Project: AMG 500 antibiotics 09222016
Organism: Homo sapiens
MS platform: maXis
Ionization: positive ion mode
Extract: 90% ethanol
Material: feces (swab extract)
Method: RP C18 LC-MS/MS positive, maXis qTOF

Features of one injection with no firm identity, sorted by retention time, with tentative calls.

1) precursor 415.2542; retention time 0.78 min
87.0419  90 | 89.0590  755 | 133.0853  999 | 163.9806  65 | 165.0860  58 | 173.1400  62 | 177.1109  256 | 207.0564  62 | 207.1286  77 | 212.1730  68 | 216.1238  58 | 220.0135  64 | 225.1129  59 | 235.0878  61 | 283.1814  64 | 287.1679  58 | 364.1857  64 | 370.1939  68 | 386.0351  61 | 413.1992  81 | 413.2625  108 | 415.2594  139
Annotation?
Likely Nonaethylene glycol, OCCOCCOCCOCCOCCOCCOCCOCCOCCO (C18H38O10, [M+H]+). (p = 0.82).
Peak formulas, by exact mass: 177.1109: C8H17O4+ (piece *CCOCCOCCOCCO); 133.0853: C6H13O3+ (piece *CCOCCOCCO); 89.0590: C4H9O2+ (piece *CCOCCO)
Ranked candidates for C18H38O10 [M+H]+: Nonaethylene glycol, OCCOCCOCCOCCOCCOCCOCCOCCOCCO (82%); none of these (18%)

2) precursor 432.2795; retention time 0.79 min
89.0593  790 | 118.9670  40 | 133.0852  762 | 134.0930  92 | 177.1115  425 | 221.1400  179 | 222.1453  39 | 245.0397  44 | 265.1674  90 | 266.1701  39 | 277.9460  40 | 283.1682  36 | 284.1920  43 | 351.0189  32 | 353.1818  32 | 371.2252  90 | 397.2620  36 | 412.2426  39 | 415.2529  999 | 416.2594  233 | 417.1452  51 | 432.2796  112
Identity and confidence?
Likely Nonaethylene glycol, OCCOCCOCCOCCOCCOCCOCCOCCOCCO (C18H38O10, [M+NH4]+). Class: Organooxygen compounds. (p = 0.83).
Peak formulas, by exact mass: 432.2796: precursor; 415.2529: C18H39O10+ loss of NH3; 371.2252: C16H35O9+ (piece *OCCOCCOCCOCCOCCOCCOCCOCCO); 221.1400: C13H19NO2+•; 177.1115: C8H17O4+ (piece *CCOCCOCCOCCO); 133.0852: C6H13O3+ (piece *CCOCCOCCO); 89.0593: C4H9O2+ (piece *CCOCCO)
Ranked candidates for C18H38O10 [M+NH4]+: Nonaethylene glycol, OCCOCCOCCOCCOCCOCCOCCOCCOCCO (83%); none of these (17%)

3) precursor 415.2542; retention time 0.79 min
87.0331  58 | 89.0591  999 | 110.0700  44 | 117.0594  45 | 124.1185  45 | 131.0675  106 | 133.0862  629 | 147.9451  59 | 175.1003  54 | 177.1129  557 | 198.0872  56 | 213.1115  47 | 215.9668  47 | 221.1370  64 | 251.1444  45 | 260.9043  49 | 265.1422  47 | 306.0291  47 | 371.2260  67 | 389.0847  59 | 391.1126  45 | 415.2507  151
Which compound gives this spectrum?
Likely Nonaethylene glycol, OCCOCCOCCOCCOCCOCCOCCOCCOCCO (C18H38O10, [M+H]+). Class: Organooxygen compounds. This scan alone may not settle the call. (p = 0.87).
Peak formulas, by exact mass: 415.2507: precursor; 371.2260: C16H35O9+ loss of C2H4O; 221.1370: C10H21O5+ (piece *CCOCCOCCOCCOCCO); 213.1115: C11H17O4+; 133.0862: C6H13O3+ (piece *CCOCCOCCO); 89.0591: C4H9O2+ (piece *CCOCCO)
Ranked candidates for C18H38O10 [M+H]+: Nonaethylene glycol, OCCOCCOCCOCCOCCOCCOCCOCCOCCO (87%); none of these (13%)

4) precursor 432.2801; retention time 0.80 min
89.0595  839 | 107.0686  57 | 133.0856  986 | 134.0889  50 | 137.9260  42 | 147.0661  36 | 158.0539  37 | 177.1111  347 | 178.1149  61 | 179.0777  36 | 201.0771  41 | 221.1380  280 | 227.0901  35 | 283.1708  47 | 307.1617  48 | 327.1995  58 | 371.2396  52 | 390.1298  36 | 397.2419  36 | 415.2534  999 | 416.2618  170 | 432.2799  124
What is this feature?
Likely Nonaethylene glycol, OCCOCCOCCOCCOCCOCCOCCOCCOCCO (C18H38O10, [M+NH4]+). Class: Organooxygen compounds. (p = 0.83).
Peak formulas, by exact mass: 432.2799: precursor; 415.2534: C18H39O10+ loss of NH3; 327.1995: C14H31O8+ (piece *OCCOCCOCCOCCOCCOCCOCCO); 221.1380: C10H21O5+ (piece *CCOCCOCCOCCOCCO); 177.1111: C8H17O4+ (piece *CCOCCOCCOCCO); 133.0856: C6H13O3+ (piece *CCOCCOCCO); 89.0595: C4H9O2+ (piece *CCOCCO)
Ranked candidates for C18H38O10 [M+NH4]+: Nonaethylene glycol, OCCOCCOCCOCCOCCOCCOCCOCCOCCO (83%); none of these (17%)

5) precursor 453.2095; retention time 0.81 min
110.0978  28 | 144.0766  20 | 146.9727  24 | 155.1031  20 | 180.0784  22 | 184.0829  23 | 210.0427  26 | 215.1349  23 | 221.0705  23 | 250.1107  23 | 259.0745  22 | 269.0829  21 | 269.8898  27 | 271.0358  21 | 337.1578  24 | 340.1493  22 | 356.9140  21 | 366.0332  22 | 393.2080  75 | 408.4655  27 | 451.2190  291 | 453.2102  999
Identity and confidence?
The ion is C18H38KO10+. This ion alone may not settle the call.

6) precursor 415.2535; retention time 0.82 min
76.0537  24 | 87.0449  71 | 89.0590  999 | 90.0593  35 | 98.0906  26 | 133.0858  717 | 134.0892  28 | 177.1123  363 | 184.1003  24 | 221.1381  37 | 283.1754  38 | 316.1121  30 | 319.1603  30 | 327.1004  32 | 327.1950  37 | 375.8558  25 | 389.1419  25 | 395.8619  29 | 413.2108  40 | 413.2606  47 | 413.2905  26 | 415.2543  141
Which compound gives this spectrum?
Likely Nonaethylene glycol, OCCOCCOCCOCCOCCOCCOCCOCCOCCO (C18H38O10, [M+H]+). Class: Organooxygen compounds. (p = 0.81).
Peak formulas, by exact mass: 415.2543: precursor; 177.1123: C8H17O4+ (piece *CCOCCOCCOCCO); 133.0858: C6H13O3+ (piece *CCOCCOCCO); 89.0590: C4H9O2+ (piece *CCOCCO)
Ranked candidates for C18H38O10 [M+H]+: Nonaethylene glycol, OCCOCCOCCOCCOCCOCCOCCOCCOCCO (81%); none of these (19%)

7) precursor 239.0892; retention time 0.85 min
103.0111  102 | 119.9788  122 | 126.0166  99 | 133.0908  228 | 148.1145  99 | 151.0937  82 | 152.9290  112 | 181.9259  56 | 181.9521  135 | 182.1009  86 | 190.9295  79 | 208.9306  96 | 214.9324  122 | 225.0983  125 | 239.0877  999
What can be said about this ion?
Best ion formula, uncertain: C10H16NaO5+. This ion alone may not settle the call.

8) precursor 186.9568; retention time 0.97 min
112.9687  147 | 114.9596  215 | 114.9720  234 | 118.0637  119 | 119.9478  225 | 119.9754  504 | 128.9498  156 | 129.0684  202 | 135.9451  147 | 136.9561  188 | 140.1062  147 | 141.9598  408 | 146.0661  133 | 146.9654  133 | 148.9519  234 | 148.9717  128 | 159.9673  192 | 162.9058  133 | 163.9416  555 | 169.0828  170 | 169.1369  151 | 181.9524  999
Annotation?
Likely inorganic or metal-containing ion. (p = 0.65)

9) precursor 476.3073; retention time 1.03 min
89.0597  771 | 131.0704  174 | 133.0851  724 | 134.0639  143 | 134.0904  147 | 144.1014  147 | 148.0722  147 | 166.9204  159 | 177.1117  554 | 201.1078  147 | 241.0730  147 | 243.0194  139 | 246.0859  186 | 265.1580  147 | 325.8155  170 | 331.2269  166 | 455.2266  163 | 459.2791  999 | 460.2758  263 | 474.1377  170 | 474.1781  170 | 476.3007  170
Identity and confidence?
Best ion formula, uncertain: C20H46NO11+.

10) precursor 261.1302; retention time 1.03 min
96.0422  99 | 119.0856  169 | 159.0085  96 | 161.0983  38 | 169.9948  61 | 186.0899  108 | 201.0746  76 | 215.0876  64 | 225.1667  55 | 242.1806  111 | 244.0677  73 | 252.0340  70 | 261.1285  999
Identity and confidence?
Precursor loses C2H6O to 215.0876. Fragments with one fitting formula: 119.0856 C9H11+.

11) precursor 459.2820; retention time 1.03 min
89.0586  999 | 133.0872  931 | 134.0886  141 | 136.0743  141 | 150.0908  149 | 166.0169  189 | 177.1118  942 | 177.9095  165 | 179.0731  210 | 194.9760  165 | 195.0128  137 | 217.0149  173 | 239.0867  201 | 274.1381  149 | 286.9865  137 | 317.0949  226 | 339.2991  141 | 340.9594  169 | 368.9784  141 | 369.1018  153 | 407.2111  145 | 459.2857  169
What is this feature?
The ion is C20H43O11+. This scan alone may not settle the call.

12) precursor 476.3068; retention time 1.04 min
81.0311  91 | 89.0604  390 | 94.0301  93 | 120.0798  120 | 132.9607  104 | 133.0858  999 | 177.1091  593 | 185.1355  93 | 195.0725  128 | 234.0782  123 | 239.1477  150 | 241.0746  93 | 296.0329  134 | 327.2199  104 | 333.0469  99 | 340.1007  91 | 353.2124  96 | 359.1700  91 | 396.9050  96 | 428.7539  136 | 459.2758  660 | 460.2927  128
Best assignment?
Likely decaethylene glycol, OCCOCCOCCOCCOCCOCCOCCOCCOCCOCCO (C20H42O11, [M+NH4]+).

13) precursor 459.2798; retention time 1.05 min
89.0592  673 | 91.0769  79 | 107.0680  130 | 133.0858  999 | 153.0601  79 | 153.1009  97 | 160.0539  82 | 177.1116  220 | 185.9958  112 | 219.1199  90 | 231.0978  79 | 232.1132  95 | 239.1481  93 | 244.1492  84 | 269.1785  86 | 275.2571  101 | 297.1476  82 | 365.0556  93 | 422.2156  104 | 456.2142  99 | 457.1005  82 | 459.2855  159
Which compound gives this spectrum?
Likely decaethylene glycol, OCCOCCOCCOCCOCCOCCOCCOCCOCCOCCO (C20H42O11, [M+H]+). Class: Organooxygen compounds. (p = 0.82).
Peak formulas, by exact mass: 275.2571: C16H35O3+; 239.1481: C10H23O6+ (piece *OCCOCCOCCOCCOCCO); 177.1116: C8H17O4+ (piece *CCOCCOCCOCCO); 133.0858: C6H13O3+ (piece *CCOCCOCCO); 89.0592: C4H9O2+ (piece *CCOCCO)
Ranked candidates for C20H42O11 [M+H]+: decaethylene glycol, OCCOCCOCCOCCOCCOCCOCCOCCOCCOCCO (82%); none of these (18%)

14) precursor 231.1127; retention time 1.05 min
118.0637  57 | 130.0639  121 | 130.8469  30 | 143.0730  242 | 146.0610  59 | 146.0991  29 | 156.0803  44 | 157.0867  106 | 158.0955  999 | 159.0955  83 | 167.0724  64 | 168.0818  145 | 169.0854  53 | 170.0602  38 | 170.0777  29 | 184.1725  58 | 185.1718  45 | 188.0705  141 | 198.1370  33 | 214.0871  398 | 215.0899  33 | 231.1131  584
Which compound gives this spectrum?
Tentatively Tetrahydroharman-3-carboxylic acid, CC1NC(C(=O)O)Cc2c1[nH]c1ccccc21 (C13H14N2O2, [M+H]+). Class: Harmala alkaloids. This scan alone may not settle the call. (p = 0.70).
Peak formulas, by exact mass: 231.1131: precursor; 188.0705: C11H10NO2+ loss of C2H5N; 158.0955: C11H12N+ loss of C2H3NO2; 156.0803: C11H10N+ loss of C2H5NO2; 143.0730: C10H9N+•; 130.0639: C9H8N+
Ranked candidates for C13H14N2O2 [M+H]+: Tetrahydroharman-3-carboxylic acid, CC1NC(C(=O)O)Cc2c1[nH]c1ccccc21 (70%); none of these (30%)

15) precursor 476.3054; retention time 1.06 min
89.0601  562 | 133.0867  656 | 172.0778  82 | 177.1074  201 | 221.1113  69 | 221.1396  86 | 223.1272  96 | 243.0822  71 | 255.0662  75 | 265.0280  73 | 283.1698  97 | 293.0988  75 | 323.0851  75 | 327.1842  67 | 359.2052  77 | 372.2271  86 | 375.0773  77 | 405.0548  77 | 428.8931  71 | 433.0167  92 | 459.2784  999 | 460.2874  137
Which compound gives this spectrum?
Likely decaethylene glycol, OCCOCCOCCOCCOCCOCCOCCOCCOCCOCCO (C20H42O11, [M+NH4]+). (p = 0.83).
Peak formulas, by exact mass: 459.2784: C20H43O11+ loss of NH3; 359.2052: C18H31O7+; 89.0601: C4H9O2+ (piece *CCOCCO)
Ranked candidates for C20H42O11 [M+NH4]+: decaethylene glycol, OCCOCCOCCOCCOCCOCCOCCOCCOCCOCCO (83%); none of these (17%)

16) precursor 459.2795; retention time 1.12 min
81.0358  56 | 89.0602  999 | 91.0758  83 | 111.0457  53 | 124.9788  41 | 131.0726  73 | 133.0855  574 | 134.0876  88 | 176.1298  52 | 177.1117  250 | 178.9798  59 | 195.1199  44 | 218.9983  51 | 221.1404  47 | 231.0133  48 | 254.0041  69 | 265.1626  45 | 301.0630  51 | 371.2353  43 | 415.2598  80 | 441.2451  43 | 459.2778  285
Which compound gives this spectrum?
Likely decaethylene glycol, OCCOCCOCCOCCOCCOCCOCCOCCOCCOCCO (C20H42O11, [M+H]+). Class: Organooxygen compounds. (p = 0.82).
Peak formulas, by exact mass: 459.2778: precursor; 218.9983: C3H7O11+; 177.1117: C8H17O4+ (piece *CCOCCOCCOCCO); 133.0855: C6H13O3+ (piece *CCOCCOCCO); 91.0758: C4H11O2+ (piece *CCOCCO); 89.0602: C4H9O2+ (piece *CCOCCO)
Ranked candidates for C20H42O11 [M+H]+: decaethylene glycol, OCCOCCOCCOCCOCCOCCOCCOCCOCCOCCO (82%); none of these (18%)

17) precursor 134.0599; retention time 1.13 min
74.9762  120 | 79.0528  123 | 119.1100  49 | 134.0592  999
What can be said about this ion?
The ion is C8H8NO+.

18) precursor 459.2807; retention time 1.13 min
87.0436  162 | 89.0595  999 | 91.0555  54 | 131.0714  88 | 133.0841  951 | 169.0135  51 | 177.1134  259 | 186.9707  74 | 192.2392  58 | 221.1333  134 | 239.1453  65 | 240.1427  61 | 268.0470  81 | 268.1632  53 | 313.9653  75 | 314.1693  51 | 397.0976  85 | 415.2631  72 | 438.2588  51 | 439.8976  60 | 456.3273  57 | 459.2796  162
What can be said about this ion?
Likely decaethylene glycol, OCCOCCOCCOCCOCCOCCOCCOCCOCCOCCO (C20H42O11, [M+H]+).

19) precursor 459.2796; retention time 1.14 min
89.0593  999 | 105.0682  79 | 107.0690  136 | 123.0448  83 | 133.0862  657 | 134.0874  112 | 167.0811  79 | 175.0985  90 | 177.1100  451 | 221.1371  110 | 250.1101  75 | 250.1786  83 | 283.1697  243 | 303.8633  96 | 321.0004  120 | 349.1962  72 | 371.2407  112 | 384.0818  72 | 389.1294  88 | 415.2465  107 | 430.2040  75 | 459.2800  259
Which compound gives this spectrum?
Likely decaethylene glycol, OCCOCCOCCOCCOCCOCCOCCOCCOCCOCCO (C20H42O11, [M+H]+). Class: Organooxygen compounds. (p = 0.82).
Peak formulas, by exact mass: 459.2800: precursor; 221.1371: C10H21O5+ (piece *CCOCCOCCOCCOCCO); 133.0862: C6H13O3+ (piece *CCOCCOCCO); 107.0690: C4H11O3+ (piece *OCCOCCO); 89.0593: C4H9O2+ (piece *CCOCCO)
Ranked candidates for C20H42O11 [M+H]+: decaethylene glycol, OCCOCCOCCOCCOCCOCCOCCOCCOCCOCCO (82%); none of these (18%)

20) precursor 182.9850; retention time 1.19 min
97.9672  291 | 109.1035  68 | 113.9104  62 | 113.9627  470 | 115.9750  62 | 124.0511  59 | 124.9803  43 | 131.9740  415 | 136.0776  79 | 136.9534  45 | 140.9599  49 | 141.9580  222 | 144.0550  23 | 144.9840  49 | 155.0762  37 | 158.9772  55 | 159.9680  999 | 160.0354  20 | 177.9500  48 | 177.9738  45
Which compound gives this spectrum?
Likely inorganic or metal-containing ion. (p = 0.80)

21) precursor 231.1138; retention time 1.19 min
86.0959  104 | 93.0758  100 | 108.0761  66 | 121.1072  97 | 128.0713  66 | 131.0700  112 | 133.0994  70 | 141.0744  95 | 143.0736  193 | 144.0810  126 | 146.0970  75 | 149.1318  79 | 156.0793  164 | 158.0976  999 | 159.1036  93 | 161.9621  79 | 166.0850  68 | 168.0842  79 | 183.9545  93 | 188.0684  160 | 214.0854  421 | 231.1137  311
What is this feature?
The ion is C13H15N2O2+. This scan alone may not settle the call.

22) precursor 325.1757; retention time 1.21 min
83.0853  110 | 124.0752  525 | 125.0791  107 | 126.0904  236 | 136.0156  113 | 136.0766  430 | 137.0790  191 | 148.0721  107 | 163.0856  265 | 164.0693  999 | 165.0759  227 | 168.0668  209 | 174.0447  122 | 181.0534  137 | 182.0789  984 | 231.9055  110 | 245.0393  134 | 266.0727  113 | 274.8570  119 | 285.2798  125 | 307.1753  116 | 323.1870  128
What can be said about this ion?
Best ion formula, uncertain: C16H25N2O5+.
